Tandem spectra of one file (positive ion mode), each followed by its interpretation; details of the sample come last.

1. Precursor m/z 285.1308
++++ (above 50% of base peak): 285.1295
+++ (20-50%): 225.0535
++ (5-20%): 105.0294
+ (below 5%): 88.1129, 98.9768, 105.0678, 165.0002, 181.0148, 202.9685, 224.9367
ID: Precursor loses C6H12O6 to 105.0678. tR 0.4 min.

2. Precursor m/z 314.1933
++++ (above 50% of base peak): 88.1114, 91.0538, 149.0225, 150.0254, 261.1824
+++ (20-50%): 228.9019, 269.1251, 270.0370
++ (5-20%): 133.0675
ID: Low-mass fragments fit 91.0538 C7H7+, 88.1114 C5H14N+. tR 0.4 min.

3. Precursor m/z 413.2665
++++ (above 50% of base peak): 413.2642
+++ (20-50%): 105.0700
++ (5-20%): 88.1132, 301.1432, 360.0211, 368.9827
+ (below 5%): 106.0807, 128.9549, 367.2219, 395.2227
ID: Ion formula probably C24H38NaO4+. Another ion of the same compound would help confirm this. tR 0.4 min.

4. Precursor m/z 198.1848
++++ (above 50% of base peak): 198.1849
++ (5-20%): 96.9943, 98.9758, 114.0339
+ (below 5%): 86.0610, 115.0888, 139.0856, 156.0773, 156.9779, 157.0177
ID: Low-mass fragments fit 86.0610 C4H8NO+. tR 0.9 min.

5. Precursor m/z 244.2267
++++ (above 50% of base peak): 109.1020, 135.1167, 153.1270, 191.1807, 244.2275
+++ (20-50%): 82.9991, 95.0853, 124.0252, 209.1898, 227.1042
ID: Precursor loses H2O + NH3 to 209.1898. tR 0.9 min.

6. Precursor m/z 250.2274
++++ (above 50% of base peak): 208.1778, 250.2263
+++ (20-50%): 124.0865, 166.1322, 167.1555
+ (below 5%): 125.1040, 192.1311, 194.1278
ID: Ion formula probably C15H28N3+. A better scan would help confirm this. tR 0.9 min.

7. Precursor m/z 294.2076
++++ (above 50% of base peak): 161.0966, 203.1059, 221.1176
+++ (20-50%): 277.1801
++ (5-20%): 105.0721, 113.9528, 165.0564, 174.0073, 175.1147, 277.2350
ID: Candidate ion formulas, none certain: C17H28NO3+ 0.43. tR 1.0 min.

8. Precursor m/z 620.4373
++++ (above 50% of base peak): 354.2772, 620.4342 [precursor]
+++ (20-50%): 88.1127, 603.4167
+ (below 5%): 133.0853 [C6H13O3+], 177.1124 [C8H17O4+], 233.1859, 277.2155 [C18H29O2+], 491.2928, 603.3515
ID: Ion formula C32H62NO10+; adduct and structure open. A better scan would help confirm this. tR 1.1 min.

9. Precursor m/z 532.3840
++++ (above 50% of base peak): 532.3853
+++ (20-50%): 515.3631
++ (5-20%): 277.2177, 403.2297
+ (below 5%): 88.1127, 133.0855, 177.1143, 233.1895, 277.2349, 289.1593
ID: Ion formula C28H54NO8+; adduct and structure open. A better scan would help confirm this. tR 1.1 min.

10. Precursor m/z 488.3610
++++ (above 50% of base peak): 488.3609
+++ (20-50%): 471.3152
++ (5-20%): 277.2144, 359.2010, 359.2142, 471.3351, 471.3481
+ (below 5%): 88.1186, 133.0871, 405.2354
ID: Precursor loses NH3 to 471.3351. tR 1.2 min.

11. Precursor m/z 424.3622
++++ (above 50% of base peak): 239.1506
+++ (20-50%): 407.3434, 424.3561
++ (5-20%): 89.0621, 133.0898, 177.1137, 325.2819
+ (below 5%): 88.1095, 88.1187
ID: Ion formula probably C22H50NO6+. This spectrum alone may not be enough to confirm it. tR 1.3 min.

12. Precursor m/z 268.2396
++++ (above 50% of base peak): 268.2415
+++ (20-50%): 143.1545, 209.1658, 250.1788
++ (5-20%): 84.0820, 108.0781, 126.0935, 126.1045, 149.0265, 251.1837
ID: Precursor loses C3H9N to 209.1658. Low-mass fragments fit 143.1545 C8H19N2+. tR 2.1 min.

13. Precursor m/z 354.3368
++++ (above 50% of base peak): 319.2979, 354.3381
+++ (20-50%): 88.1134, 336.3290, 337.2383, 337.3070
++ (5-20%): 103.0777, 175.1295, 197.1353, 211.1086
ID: Ion formula probably C22H44NO2+. tR 2.6 min.

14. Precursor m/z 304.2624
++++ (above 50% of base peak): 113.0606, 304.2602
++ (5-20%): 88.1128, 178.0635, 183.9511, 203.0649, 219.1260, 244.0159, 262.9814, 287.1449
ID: Ion formula probably C18H35NNaO+. Another ion of the same compound would help confirm this. tR 2.7 min.

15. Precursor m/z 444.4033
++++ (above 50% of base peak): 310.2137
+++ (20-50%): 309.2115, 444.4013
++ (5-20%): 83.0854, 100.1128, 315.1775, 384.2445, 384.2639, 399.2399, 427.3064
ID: Ion formula probably C26H54NO4+. This spectrum alone may not be enough to confirm it. tR 3.2 min.

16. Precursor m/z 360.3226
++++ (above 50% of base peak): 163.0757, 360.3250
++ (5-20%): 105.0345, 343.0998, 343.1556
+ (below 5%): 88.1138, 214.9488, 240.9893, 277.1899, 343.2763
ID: Ion formula C22H43NNaO+; adduct and structure open. Another ion of the same compound would help confirm this. tR 4.4 min.

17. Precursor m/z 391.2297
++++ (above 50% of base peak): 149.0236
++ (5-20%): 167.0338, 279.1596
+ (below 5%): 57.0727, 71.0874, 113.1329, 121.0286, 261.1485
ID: Candidate ion formulas, none certain: C17H36NaO8+ 0.25. tR 4.4 min.

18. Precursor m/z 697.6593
++++ (above 50% of base peak): 360.3264 [C24H42NO+]
+++ (20-50%): 413.2547, 582.5593 [C38H73NNaO+], 635.8374
++ (5-20%): 307.2050, 360.3607, 580.5391
ID: Ion formula probably C44H86N2NaO2+. A better scan would help confirm this. tR 4.5 min.

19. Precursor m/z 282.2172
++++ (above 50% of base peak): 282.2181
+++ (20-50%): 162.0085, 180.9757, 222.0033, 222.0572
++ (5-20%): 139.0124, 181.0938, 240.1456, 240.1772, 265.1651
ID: No confident match or formula. tR 4.6 min.

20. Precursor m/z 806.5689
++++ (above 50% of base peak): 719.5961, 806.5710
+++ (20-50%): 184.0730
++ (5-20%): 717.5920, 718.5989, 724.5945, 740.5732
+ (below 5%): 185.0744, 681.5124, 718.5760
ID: Ion formula probably C46H81NO8P+. tR 6.1 min.

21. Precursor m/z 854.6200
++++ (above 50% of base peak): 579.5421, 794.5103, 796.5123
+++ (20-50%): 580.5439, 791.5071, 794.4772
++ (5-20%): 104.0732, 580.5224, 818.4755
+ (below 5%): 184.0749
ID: Ion formula probably C48H87NO9P+. The selected precursor is its M+2 isotope peak. tR 6.4 min.

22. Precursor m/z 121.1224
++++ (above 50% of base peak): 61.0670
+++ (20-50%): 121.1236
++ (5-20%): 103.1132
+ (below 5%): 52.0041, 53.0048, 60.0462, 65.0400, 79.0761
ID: Ion formula probably C6H17O2+. Much of the strong signal is not assigned to this ion. tR 6.9 min.

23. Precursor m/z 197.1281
++++ (above 50% of base peak): 197.1289 [precursor]
+++ (20-50%): 113.0349 [C4H5N2O2+ loss of C6H12], 155.0813 [C7H11N2O2+ loss of C3H6]
++ (5-20%): 113.9510, 114.9535, 152.9237, 155.1165, 155.9791
+ (below 5%): 84.0803 [C5H10N+]
ID: Ion formula probably C10H17N2O2+. This spectrum alone may not be enough to confirm it. tR 7.0 min.

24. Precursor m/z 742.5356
++++ (above 50% of base peak): 742.5365 [precursor]
++ (5-20%): 579.5356, 601.5162 [C37H70NaO4+], 699.4947 [C37H73NaO8P+ loss of C2H5N]
+ (below 5%): 120.9667, 164.0085 [C2H8NNaO4P+], 429.2361 [C20H39NaO6P+], 619.5274 [C37H72NaO5+]
ID: A weak lead: PE 34:0, C39H78NO8P, [M+Na]+. tR 7.3 min.

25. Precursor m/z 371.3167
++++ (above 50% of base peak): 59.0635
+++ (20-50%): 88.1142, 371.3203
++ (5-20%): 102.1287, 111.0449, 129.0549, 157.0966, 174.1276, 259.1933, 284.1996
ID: Ion formula C22H43O4+; adduct and structure open. A better scan would help confirm this. tR 7.5 min.

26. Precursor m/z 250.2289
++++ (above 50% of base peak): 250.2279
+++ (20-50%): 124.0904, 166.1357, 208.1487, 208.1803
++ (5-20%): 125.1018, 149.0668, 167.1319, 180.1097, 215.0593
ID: Ion formula probably C15H28N3+. A better scan would help confirm this. tR 7.8 min.

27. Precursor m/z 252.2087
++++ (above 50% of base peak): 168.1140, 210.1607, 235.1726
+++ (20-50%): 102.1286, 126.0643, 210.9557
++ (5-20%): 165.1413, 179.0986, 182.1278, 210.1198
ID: Low-mass fragments fit 102.1286 C6H16N+. tR 7.8 min.

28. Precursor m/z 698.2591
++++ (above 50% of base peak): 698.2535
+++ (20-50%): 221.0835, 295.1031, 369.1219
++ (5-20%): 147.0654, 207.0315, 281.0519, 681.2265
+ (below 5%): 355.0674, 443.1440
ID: Likely siloxane background ion. tR 8.6 min.

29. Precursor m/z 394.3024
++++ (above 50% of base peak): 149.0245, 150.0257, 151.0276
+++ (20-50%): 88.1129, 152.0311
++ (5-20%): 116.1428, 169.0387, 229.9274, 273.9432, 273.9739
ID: Low-mass fragments fit 116.1428 C7H18N+, 88.1129 C5H14N+. tR 9.7 min.

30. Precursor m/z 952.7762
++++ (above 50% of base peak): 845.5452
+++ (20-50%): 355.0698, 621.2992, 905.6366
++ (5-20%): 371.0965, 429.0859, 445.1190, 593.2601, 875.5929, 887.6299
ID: Ion formula probably C63H102NO5+. Another ion of the same compound would help confirm this. tR 10.1 min.

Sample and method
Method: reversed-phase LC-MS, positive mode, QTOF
Run type: standard
Material: lipid standards
Data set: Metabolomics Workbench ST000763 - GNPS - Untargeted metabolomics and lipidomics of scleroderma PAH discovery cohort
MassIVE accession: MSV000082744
